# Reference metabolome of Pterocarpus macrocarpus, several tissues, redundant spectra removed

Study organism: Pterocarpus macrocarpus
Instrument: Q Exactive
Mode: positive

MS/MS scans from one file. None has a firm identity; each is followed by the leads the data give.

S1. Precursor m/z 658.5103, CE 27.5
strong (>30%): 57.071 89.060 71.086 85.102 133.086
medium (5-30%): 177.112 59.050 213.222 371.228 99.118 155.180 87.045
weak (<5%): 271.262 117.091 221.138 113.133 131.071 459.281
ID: Peaks explained: 89.060 C4H9O2+, 57.071 C4H9+. Tentatively C13-Alcohol-10-ethoxylate, CCCCCCCCCCCCCOCCOCCOCCOCCOCCOCCOCCOCCOCCOCCO or a related isomer (C33H68O11, [M+NH4]+). Estimated probability 0.52.
Candidates for C33H68O11 [M+NH4]+, with the chance of each: C13-Alcohol-10-ethoxylate, CCCCCCCCCCCCCOCCOCCOCCOCCOCCOCCOCCOCCOCCOCCO (0.38) | CC(C)CCCCCCCCCCOCCOCCOCCOCCOCCOCCOCCOCCOCCOCCO (0.04) | something else (0.58)

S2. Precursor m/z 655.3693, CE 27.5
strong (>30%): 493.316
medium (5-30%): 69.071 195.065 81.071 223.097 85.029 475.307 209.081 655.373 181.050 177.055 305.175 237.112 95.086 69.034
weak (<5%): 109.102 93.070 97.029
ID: Main product ions: 493.316 C28H45O7+, 223.097 C12H15O4+, 195.065 C10H11O4+, 85.029 C4H5O2+, 81.071 C6H9+, 69.071 C5H9+. Ion formula probably C34H55O12+. Estimated probability 0.63.

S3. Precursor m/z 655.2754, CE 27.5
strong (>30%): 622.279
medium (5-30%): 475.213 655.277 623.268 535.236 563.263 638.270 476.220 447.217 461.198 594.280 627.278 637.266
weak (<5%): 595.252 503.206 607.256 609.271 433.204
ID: Fragments: 637.266 C36H37N4O7+, 535.236 C32H31N4O4+, 476.220 C27H30N3O5+, 447.217 C28H31O5+. Ion formula probably C36H39N4O8+.

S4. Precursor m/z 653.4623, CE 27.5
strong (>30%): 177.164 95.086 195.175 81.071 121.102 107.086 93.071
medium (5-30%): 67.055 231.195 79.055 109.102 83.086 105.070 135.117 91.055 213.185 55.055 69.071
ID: Candidate ion formulas, none certain: C37H65O9+ 0.69. The first would be C37H64O9 as [M+H]+. Assuming C37H65O9+: main product ions: 195.175 C13H23O+, 177.164 C13H21+, 95.086 C7H11+.

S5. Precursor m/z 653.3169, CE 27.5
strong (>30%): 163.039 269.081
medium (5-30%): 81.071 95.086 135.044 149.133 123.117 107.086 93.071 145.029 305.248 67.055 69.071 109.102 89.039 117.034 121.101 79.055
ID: Candidate ion formulas, none certain: C33H49O13+ 0.70. The first would be C33H48O13 as [M+H]+. Assuming C33H49O13+: fragments: 269.081 C16H13O4+, 163.039 C9H7O3+, 81.071 C6H9+.

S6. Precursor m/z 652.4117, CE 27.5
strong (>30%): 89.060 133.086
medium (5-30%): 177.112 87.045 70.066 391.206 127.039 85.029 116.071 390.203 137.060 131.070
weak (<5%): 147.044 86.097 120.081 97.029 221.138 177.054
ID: Fragments: 133.086 C6H13O3+, 89.060 C4H9O2+. Likely HO-PEG14-OH, OCCOCCOCCOCCOCCOCCOCCOCCOCCOCCOCCOCCOCCOCCO (C28H58O15, [M+NH4]+). Likely class: Organooxygen compounds. Estimated probability 0.81.
Candidates for C28H58O15 [M+NH4]+, with the chance of each: HO-PEG14-OH, OCCOCCOCCOCCOCCOCCOCCOCCOCCOCCOCCOCCOCCOCCO (0.81) | something else (0.19)

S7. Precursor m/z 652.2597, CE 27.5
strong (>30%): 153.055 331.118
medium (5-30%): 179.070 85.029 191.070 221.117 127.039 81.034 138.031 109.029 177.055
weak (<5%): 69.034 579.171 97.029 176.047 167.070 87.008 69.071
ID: Peaks explained: 331.118 C18H19O6+, 221.117 C13H17O3+, 191.070 C11H11O3+, 179.070 C10H11O3+, 153.055 C8H9O3+, 85.029 C4H5O2+. Ion formula probably C31H42NO14+. Estimated probability 0.57.

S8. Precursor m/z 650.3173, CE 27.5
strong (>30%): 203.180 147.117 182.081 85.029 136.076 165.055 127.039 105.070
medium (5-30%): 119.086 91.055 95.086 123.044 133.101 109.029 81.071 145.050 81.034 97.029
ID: Candidate ion formulas, none certain: C33H48NO12+ 0.74. Assuming C33H48NO12+: fragment formulas: 203.180 C15H23+, 182.081 C9H12NO3+, 147.117 C11H15+, 85.029 C4H5O2+.
